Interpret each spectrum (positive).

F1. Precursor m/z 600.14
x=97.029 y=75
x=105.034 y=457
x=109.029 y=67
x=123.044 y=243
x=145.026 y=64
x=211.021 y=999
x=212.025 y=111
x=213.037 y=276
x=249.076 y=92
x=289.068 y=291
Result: Ion formula probably C27H28NaO14+. The selected precursor is its M+1 isotope peak. tR 2.5 min.

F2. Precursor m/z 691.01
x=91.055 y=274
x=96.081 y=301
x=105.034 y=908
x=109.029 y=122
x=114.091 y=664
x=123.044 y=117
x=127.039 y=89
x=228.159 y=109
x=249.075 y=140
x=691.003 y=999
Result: Low-mass fragments fit 127.039 C6H7O3+, 123.044 C7H7O2+, 114.091 C6H12NO+, 109.029 C6H5O2+, 96.081 C6H10N+, 91.055 C7H7+. tR 2.7 min.

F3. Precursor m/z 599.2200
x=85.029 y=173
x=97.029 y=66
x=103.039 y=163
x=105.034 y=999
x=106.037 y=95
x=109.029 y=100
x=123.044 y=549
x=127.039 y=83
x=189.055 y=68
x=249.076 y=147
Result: Low-mass fragments fit 127.039 C6H7O3+, 123.044 C7H7O2+, 109.029 C6H5O2+, 103.039 C4H7O3+, 97.029 C5H5O2+, 85.029 C4H5O2+. tR 2.3 min.

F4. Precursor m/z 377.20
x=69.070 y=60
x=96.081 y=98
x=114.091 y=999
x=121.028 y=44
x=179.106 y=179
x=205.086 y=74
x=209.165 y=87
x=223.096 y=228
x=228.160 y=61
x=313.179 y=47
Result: Low-mass fragments fit 114.091 C6H12NO+, 96.081 C6H10N+, 69.070 C5H9+. tR 2.6 min.

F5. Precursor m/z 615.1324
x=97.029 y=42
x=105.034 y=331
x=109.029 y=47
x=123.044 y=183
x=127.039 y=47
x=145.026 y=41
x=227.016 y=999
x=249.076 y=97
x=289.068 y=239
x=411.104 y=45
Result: Low-mass fragments fit 123.044 C7H7O2+. tR 2.3 min.

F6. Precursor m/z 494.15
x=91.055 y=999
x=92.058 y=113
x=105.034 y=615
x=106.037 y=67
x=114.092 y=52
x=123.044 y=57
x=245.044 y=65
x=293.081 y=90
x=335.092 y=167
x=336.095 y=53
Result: Low-mass fragments fit 123.044 C7H7O2+, 114.092 C6H12NO+, 91.055 C7H7+. tR 2.7 min.

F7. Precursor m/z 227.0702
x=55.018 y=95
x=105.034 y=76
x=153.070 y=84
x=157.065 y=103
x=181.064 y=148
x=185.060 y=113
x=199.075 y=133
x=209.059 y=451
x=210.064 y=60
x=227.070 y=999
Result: Low-mass fragments fit 55.018 C3H3O+. tR 2.8 min.

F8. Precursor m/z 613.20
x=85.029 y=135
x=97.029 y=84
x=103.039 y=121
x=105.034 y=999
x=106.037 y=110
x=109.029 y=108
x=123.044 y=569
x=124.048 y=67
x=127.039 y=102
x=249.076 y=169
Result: Low-mass fragments fit 127.039 C6H7O3+, 123.044 C7H7O2+, 109.029 C6H5O2+, 103.039 C4H7O3+, 97.029 C5H5O2+, 85.029 C4H5O2+. tR 2.2 min.

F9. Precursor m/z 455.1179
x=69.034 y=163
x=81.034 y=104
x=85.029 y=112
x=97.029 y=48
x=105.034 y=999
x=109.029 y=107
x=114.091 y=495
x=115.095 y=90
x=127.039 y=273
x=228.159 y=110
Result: Low-mass fragments fit 127.039 C6H7O3+, 114.091 C6H12NO+, 109.029 C6H5O2+, 85.029 C4H5O2+, 81.034 C5H5O+, 69.034 C4H5O+. tR 2.8 min.

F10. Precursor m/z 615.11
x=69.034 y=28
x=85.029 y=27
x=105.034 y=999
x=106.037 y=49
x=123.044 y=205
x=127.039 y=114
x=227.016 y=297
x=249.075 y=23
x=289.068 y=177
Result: Low-mass fragments fit 127.039 C6H7O3+, 123.044 C7H7O2+. tR 2.1 min.

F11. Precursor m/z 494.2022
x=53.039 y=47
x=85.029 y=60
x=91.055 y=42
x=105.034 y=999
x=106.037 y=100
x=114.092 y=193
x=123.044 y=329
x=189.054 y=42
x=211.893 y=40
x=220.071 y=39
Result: Low-mass fragments fit 123.044 C7H7O2+, 114.092 C6H12NO+, 85.029 C4H5O2+. tR 2.8 min.

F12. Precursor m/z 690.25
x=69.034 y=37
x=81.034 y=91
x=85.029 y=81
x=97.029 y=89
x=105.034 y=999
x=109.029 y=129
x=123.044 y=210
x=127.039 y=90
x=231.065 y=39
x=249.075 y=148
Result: Low-mass fragments fit 127.039 C6H7O3+, 123.044 C7H7O2+, 109.029 C6H5O2+, 97.029 C5H5O2+, 85.029 C4H5O2+, 81.034 C5H5O+. tR 2.8 min.

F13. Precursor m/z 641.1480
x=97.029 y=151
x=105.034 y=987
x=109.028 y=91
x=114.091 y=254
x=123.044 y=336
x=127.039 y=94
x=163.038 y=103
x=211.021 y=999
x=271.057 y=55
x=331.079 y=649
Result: Low-mass fragments fit 127.039 C6H7O3+, 123.044 C7H7O2+, 114.091 C6H12NO+, 109.028 C6H5O2+, 97.029 C5H5O2+. tR 2.8 min.

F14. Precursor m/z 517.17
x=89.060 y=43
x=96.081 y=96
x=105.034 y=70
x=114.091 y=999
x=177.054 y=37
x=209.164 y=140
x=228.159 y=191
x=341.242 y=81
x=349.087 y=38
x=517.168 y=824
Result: Low-mass fragments fit 114.091 C6H12NO+, 96.081 C6H10N+. tR 2.7 min.

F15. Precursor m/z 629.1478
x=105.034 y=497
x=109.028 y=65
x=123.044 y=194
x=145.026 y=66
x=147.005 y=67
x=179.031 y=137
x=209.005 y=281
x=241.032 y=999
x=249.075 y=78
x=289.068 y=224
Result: Low-mass fragments fit 123.044 C7H7O2+, 109.028 C6H5O2+. tR 2.6 min.

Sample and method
Source: Euphorbiaceae
Mass spectrometer: Q-Exactive Plus
Preparation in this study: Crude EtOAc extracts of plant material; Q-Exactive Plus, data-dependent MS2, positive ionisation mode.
Material: plant crude extract
Setting: New Caledonia
Method: Q-Exactive Plus, ddMS2, positive mode
Extract: ethyl acetate
Study: New Caledonian Euphorbiaceae part1
Repository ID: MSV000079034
